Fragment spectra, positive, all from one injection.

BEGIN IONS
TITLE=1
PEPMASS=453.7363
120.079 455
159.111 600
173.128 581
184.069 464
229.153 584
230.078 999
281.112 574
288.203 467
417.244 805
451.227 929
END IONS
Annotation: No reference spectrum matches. No confident formula. Small ions: 159.111 C7H15N2O2+. RT 222 s.

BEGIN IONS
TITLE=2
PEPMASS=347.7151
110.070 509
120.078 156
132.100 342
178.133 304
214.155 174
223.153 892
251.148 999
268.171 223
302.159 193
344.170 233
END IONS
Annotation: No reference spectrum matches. No confident formula. RT 223 s.

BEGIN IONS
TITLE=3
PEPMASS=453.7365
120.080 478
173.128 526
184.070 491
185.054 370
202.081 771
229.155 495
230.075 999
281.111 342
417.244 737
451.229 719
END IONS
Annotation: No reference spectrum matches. No confident formula. Small ions: 120.080 C8H10N+. Commonly read as 120.080 (phenylalanine immonium), though other structures fit. RT 226 s.

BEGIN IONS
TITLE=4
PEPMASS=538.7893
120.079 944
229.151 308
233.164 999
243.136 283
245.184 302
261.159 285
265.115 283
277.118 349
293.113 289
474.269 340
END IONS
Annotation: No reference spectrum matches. No confident formula. Small ions: 120.079 C8H10N+. Commonly read as 120.079 (phenylalanine immonium), though other structures fit. RT 226 s.

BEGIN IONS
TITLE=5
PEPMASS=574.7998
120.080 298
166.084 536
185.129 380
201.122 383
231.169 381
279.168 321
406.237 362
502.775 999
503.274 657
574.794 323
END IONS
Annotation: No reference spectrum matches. No confident formula. Small ions: 120.080 C8H10N+. Commonly read as 120.080 (phenylalanine immonium), though other structures fit. RT 227 s.

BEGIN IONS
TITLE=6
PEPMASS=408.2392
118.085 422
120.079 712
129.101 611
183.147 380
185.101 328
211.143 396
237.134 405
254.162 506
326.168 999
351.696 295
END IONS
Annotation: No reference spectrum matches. No confident formula. Small ions: 120.079 C8H10N+. Commonly read as 120.079 (phenylalanine immonium), though other structures fit. RT 227 s.

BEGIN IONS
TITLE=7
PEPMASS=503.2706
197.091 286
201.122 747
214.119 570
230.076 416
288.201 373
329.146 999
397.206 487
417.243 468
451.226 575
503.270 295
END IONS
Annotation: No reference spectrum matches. No confident formula. RT 235 s.

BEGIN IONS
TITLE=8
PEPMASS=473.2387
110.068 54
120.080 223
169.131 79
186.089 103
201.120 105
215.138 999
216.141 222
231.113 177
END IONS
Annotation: Best ion formula, uncertain: C24H33N4O6+. The call may need more than this one scan. RT 236 s.
Possible structures for C24H32N4O6 [M+H]+ (probability): CC(C)C(NC(=O)C1CCCN1C(=O)C(Cc1ccccc1)NC(=O)C1CCC(=O)N1)C(=O)O (in silico) (0.12) | none of these (0.88)

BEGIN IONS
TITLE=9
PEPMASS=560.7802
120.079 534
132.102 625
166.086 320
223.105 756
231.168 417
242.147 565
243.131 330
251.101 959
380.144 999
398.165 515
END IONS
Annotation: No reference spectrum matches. No confident formula. Small ions: 166.086 C9H12NO2+, 132.102 C6H14NO2+, 120.079 C8H10N+. Commonly read as 120.079 (phenylalanine immonium), though other structures fit. RT 238 s.

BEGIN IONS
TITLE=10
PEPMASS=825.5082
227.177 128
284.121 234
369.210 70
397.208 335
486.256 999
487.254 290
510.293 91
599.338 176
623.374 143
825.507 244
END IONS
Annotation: Fragments: 486.256 C26H36N3O6+, 397.208 C23H29N2O4+, 284.121 C12H18N3O5+. Best ion formula, uncertain: C39H69N8O11+. RT 248 s.

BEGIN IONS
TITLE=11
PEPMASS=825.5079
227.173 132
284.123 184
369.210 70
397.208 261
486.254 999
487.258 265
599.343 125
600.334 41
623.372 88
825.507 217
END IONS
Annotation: Fragment formulas: 600.334 C30H50NO11+, 227.173 C12H23N2O2+. Best ion formula, uncertain: C39H69N8O11+. RT 249 s.

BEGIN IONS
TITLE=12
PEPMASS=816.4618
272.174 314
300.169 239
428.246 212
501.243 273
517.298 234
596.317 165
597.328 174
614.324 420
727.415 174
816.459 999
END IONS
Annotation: Assigned ions: 614.324 C30H44N7O7+, 300.169 C17H22N3O2+, 272.174 C16H22N3O+. Best ion formula, uncertain: C39H62N9O10+. RT 250 s.

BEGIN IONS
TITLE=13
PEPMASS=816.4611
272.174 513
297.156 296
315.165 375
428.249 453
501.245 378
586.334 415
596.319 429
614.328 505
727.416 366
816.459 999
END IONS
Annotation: Fragments: 586.334 C33H48NO8+, 501.245 C28H37O8+, 272.174 C16H22N3O+. Best ion formula, uncertain: C39H62N9O10+. RT 252 s.

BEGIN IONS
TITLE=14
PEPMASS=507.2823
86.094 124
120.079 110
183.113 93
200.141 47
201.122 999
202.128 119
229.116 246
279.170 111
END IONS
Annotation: Peaks explained: 201.122 C9H17N2O3+, 120.079 C8H10N+. [M+H]+ of C25H38N4O7; a weak lead is CC(C)CC(NC(=O)C(NC(=O)C(N)CCC(=O)O)C(C)C)C(=O)NC(Cc1ccccc1)C(=O)O or something close to it. RT 253 s.

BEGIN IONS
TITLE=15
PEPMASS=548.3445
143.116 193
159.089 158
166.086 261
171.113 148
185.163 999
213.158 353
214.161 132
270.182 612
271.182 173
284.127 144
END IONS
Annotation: C28H46N5O6+; most likely C28H45N5O6 as [M+H]+. No structure assigned. A better scan would help confirm this. RT 255 s.

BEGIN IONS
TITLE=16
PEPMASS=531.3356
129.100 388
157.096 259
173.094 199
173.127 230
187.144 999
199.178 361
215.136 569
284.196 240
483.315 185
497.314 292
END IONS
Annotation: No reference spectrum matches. No confident formula. Small ions: 157.096 C7H13N2O2+. RT 257 s.

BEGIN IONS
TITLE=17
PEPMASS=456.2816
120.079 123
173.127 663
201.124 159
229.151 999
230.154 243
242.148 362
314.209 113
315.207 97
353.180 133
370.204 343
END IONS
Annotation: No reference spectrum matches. No confident formula. Small ions: 173.127 C8H17N2O2+. RT 259 s.

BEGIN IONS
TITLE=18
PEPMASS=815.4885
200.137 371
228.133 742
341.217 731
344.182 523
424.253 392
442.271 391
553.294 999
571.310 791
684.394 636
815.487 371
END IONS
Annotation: Main product ions: 684.394 C36H54N5O8+, 424.253 C20H34N5O5+, 228.133 C10H18N3O3+. Best ion formula, uncertain: C37H67N8O12+. RT 266 s.

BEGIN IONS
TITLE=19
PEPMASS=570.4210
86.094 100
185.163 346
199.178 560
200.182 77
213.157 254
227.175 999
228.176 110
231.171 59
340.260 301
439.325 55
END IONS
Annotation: Assigned ions: 439.325 C23H43N4O4+, 185.163 C10H21N2O+. C29H56N5O6+; most likely C29H55N5O6 as [M+H]+. No structure assigned. RT 272 s.

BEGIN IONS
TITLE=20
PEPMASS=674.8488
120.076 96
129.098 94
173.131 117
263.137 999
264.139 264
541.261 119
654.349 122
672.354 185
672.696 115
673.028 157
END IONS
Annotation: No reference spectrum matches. No confident formula. Small ions: 173.131 C13H17+. RT 275 s.

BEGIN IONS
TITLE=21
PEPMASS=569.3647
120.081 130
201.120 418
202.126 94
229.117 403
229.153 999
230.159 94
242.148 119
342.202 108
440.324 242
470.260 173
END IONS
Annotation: Best ion formula, uncertain: C27H49N6O7+. A better scan would help confirm this. RT 276 s.

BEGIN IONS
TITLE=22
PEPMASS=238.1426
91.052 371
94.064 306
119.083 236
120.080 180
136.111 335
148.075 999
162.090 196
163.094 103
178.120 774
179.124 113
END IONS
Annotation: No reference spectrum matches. No confident formula. Precursor loses C2H4O2 to 178.120. Small ions: 136.111 C9H14N+, 120.080 C8H10N+. Commonly read as 120.080 (phenylalanine immonium), though other structures fit. RT 314 s.

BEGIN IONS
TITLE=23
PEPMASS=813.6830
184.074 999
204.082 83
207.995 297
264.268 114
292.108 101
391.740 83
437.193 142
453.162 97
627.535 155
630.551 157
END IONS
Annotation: Fragments: 292.108 C15H19NO3P+, 264.268 C18H34N+. Likely the lipid SM 42:2;O2 (C47H93N2O6P, [M+H]+). RT 356 s.

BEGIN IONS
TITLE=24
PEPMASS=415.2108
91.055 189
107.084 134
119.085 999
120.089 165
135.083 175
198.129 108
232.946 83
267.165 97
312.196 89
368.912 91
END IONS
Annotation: C24H31O6+; most likely C24H30O6 as [M+H]+. No structure assigned. RT 357 s.

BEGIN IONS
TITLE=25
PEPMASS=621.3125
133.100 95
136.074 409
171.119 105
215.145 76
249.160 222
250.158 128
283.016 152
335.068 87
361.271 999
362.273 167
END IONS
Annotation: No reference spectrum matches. No confident formula. Small ions: 133.100 C10H13+. RT 370 s.

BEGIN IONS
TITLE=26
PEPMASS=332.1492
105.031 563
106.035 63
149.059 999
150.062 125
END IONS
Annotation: Likely Diethylene glycol dibenzoate, O=C(OCCOCCOC(=O)c1ccccc1)c1ccccc1 (C18H18O5, [M+NH4]+). A better scan would help confirm this. RT 377 s.
Possible structures for C18H18O5 [M+NH4]+ (probability): Diethylene glycol dibenzoate, O=C(OCCOCCOC(=O)c1ccccc1)c1ccccc1 (0.81) | none of these (0.19)

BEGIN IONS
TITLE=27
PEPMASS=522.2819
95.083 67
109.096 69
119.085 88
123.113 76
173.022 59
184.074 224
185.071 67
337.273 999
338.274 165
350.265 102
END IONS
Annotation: Likely the lipid LPS 18:2 (C24H44NO9P, [M+H]+). RT 378 s.

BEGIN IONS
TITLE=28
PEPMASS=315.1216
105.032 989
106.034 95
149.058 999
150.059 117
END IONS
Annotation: Tentatively Diethylene glycol dibenzoate, O=C(OCCOCCOC(=O)c1ccccc1)c1ccccc1 (C18H18O5, [M+H]+). Class: Benzene and substituted derivatives. A better scan would help confirm this. RT 383 s.
Possible structures for C18H18O5 [M+H]+ (probability): Diethylene glycol dibenzoate, O=C(OCCOCCOC(=O)c1ccccc1)c1ccccc1 (0.68) | none of these (0.32)

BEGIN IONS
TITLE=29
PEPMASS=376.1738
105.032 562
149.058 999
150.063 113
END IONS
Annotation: Best ion formula, uncertain: C20H26NO6+. Another ion of the same compound would help confirm this. Some main peaks are unassigned, so the spectrum may be mixed. RT 383 s.

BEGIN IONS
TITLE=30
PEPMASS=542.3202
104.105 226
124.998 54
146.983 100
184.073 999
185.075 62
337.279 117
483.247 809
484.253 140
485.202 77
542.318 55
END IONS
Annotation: Best ion formula, uncertain: C26H50NNaO7P+. A better scan would help confirm this. RT 390 s.

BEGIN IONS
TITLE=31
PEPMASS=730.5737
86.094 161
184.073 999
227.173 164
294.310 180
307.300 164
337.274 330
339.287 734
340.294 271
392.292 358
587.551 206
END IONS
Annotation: Fragments: 392.292 C27H38NO+, 339.287 C21H39O3+. Best ion formula, uncertain: C41H81NO7P+. RT 392 s.

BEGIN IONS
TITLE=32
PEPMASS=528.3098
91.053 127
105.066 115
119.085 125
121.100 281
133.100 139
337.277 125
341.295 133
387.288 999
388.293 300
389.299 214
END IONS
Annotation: Best ion formula, uncertain: C27H47NO7P+. Class: Glycerophospholipids. A better scan would help confirm this. RT 393 s.

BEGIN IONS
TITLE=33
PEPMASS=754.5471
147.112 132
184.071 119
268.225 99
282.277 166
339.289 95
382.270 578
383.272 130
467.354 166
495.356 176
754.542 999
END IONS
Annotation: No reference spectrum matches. No confident formula. Small ions: 147.112 C6H15N2O2+. RT 399 s.

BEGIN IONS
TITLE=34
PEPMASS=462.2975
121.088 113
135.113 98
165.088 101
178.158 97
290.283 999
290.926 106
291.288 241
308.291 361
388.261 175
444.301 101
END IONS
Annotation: C23H45NO6P+; most likely C23H44NO6P as [M+H]+. No structure assigned. A better scan would help confirm this. RT 400 s.

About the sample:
Sample origin: Homo sapiens
Acquired on: maXis
Study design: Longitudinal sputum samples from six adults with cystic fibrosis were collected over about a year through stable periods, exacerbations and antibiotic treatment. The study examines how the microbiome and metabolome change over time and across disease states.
Sample: method: Bruker maXis Impact II, C18 reversed-phase LC-MS/MS; extract: ethyl acetate and methanol; material: sputum; clinical group: cystic fibrosis
Study: Longitudinal CF Sputum Samples
